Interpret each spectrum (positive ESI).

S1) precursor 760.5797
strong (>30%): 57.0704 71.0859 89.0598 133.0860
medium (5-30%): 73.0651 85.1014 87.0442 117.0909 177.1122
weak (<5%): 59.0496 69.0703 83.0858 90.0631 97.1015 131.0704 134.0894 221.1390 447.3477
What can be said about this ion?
Tentatively CCCCCCCCCCCCCCOCCOCCOCCOCCOCCOCCOCCOCCOCCOCCOCCOCCO or a related isomer (C38H78O13, [M+NH4]+). Likely class: Organooxygen compounds. It comes off at 4.9 min.
Peak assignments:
57.0704 C4H9+
71.0859 C5H11+
73.0651 C4H9O+
85.1014 C6H13+
87.0442 C4H7O2+
89.0598 C4H9O2+
117.0909 C6H13O2+
131.0704 C6H11O3+
133.0860 C6H13O3+
177.1122 C8H17O4+
Possible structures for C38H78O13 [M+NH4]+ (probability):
CCCCCCCCCCCCCCOCCOCCOCCOCCOCCOCCOCCOCCOCCOCCOCCOCCO: 0.53
not listed: 0.47

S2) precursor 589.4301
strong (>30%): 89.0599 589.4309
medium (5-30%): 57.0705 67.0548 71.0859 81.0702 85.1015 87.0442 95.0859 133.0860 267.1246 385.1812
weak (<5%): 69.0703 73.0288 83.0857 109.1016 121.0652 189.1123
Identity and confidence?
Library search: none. Candidate ion formulas, none certain: C32H61O9+ 0.39. Low-mass fragments fit 109.1016 C8H13+, 95.0859 C7H11+, 89.0599 C4H9O2+, 87.0442 C4H7O2+, 85.1015 C6H13+, 83.0857 C6H11+, 81.0702 C6H9+, 73.0288 C3H5O2+, 71.0859 C5H11+, 69.0703 C5H9+, 67.0548 C5H7+, 57.0705 C4H9+. Often a marker: 89.0599 (polyethylene glycol unit); isomers are possible. It comes off at 4.9 min.

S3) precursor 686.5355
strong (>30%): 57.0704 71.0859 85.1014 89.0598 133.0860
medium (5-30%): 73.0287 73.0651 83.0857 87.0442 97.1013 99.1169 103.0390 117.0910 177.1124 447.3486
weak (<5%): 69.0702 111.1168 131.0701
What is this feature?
Tentatively CCCCCCCCCCCCCCCOCCOCCOCCOCCOCCOCCOCCOCCOCCOCCO or a related isomer (C35H72O11, [M+NH4]+). This scan alone may not settle the call. It comes off at 4.9 min.
Peak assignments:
57.0704 C4H9+
69.0702 C5H9+
71.0859 C5H11+
73.0287 C3H5O2+
73.0651 C4H9O+
83.0857 C6H11+
85.1014 C6H13+
87.0442 C4H7O2+
89.0598 C4H9O2+
97.1013 C7H13+
99.1169 C7H15+
103.0390 C4H7O3+
111.1168 C8H15+
117.0910 C6H13O2+
131.0701 C6H11O3+
133.0860 C6H13O3+
177.1124 C8H17O4+
Possible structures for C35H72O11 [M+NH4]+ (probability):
CCCCCCCCCCCCCCCOCCOCCOCCOCCOCCOCCOCCOCCOCCOCCO: 0.50
not listed: 0.50

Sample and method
Source: Homo sapiens
Instrument: Q Exactive
Time: day 2
Method: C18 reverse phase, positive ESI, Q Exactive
Extract: ethanol-water (9:1)
Material: feces
MassIVE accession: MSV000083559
